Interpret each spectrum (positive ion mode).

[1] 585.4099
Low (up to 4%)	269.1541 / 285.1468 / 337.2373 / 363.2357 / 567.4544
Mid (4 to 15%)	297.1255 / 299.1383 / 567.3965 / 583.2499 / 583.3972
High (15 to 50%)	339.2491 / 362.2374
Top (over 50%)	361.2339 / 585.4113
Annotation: Formula candidates: C31H57N2O8+ 0.29. tR 330 s.

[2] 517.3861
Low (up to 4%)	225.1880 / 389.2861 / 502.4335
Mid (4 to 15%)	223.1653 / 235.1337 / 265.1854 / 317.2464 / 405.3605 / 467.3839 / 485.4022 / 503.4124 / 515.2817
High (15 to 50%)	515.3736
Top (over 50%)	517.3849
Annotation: Best ion formula, uncertain: C30H54NaO5+. Another ion of the same compound would help confirm this. tR 331 s.

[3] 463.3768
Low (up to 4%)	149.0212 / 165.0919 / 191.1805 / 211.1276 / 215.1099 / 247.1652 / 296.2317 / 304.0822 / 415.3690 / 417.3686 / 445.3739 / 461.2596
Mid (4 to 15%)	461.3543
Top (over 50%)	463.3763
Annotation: Best ion formula, uncertain: C29H51O4+. A better scan would help confirm this. tR 331 s.

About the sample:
Species: Homo sapiens
Mass spectrometer: maXis
Study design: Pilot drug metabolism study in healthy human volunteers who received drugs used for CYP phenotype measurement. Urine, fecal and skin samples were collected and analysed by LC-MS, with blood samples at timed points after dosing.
Study: DrugMetabolism
